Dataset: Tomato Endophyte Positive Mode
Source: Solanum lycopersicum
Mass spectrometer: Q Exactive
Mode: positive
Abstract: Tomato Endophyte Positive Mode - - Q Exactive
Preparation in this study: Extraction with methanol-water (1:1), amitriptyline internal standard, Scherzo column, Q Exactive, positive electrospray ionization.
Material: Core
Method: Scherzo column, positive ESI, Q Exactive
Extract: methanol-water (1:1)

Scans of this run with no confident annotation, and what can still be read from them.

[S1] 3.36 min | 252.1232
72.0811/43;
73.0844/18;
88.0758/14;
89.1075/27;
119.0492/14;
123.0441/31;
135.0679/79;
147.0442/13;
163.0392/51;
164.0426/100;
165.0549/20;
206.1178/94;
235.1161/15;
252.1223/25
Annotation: Precursor loses CH2O2 to 206.1178. C13H18NO4+; most likely C13H17NO4 as [M+H]+. No structure assigned. Likely class: Carboxylic acids and derivatives.
Ranked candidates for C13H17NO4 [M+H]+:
- 3-(4-hydroxyphenyl)-2-(4-oxobutylamino)propanoic acid, O=CCCCNC(Cc1ccc(O)cc1)C(=O)O 0.16
- 3-(4-hydroxyphenyl)-2-(2-oxobutylamino)propanoic acid, CCC(=O)CNC(Cc1ccc(O)cc1)C(=O)O 0.06
- N-(3-Oxobutyl)-tyrosine, CC(=O)CCNC(Cc1ccc(O)cc1)C(=O)O 0.05
- something else 0.73

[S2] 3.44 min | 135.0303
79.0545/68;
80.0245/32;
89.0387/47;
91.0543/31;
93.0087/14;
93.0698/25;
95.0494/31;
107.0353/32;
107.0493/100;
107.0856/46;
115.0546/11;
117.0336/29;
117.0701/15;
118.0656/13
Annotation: Precursor loses CO to 107.0353. Composition C5H3N4O+; not identified further. This scan alone may not settle the call.

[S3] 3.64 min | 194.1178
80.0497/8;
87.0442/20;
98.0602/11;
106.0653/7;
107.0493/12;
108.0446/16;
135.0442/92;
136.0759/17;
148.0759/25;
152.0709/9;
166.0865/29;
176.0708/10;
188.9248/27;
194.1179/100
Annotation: Precursor loses C2H4 to 166.0865, C3H6 to 152.0709, C2H6O to 148.0759, C3H9N to 135.0442. C11H16NO2+; most likely C11H15NO2 as [M+H]+. No structure assigned.
Ranked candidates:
- isoproterenol, CC(C)NCC(O)c1ccc(O)c(O)c1 as [M+H-H2O]+ 0.05
- 2-phenyl-2-(propylamino)acetic acid, CCCNC(C(=O)O)c1ccccc1 as [M+H]+ 0.05
- 2-phenyl-2-(propan-2-ylamino)acetic acid, CC(C)NC(C(=O)O)c1ccccc1 as [M+H]+ 0.03
- something else 0.87

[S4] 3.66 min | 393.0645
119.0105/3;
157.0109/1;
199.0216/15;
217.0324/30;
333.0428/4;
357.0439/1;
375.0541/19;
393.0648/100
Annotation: Precursor loses H2O to 375.0541, C2H4O2 to 333.0428, C6H8O6 to 217.0324. Likely Digalacturonate, O=C(O)C1OC(OC2C(C(=O)O)OC(O)C(O)C2O)C(O)C(O)C1O or a close isomer (C12H18O13, [M+Na]+).
Ranked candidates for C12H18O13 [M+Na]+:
- Digalacturonate, O=C(O)C1OC(OC2C(C(=O)O)OC(O)C(O)C2O)C(O)C(O)C1O 0.70
- O=CC(O)C(O)C(O)C(O)C(=O)OC(C=O)C(O)C(O)C(O)C(=O)O 0.06
- something else 0.24

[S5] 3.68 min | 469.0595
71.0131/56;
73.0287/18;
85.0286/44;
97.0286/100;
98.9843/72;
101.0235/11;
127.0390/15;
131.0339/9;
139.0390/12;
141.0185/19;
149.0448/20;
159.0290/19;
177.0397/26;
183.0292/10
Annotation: Fragments with one fitting formula: 149.0448 C5H9O5+, 141.0185 C6H5O4+, 139.0390 C7H7O3+, 127.0390 C6H7O3+, 97.0286 C5H5O2+, 85.0286 C4H5O2+, 73.0287 C3H5O2+, 71.0131 C3H3O2+. Candidate ion formulas, none certain: C12H22O17P+, score 0.34; C17H18NaO14+, score 0.14.

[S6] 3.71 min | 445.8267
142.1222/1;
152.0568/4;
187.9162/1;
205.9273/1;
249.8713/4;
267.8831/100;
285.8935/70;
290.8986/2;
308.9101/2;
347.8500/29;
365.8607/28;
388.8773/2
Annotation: Likely inorganic or metal-containing ion.

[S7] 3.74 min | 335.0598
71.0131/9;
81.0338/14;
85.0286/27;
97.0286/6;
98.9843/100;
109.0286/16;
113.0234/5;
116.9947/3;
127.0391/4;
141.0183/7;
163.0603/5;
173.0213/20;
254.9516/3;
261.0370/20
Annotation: Best ion formula, uncertain: C12H15O11+. This ion alone may not settle the call. Some main peaks are unassigned, so the spectrum may be mixed.

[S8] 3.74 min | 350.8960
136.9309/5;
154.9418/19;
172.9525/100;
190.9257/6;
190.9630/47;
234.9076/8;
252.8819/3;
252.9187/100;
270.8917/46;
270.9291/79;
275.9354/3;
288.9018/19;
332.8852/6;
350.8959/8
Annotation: Likely inorganic or metal-containing ion.
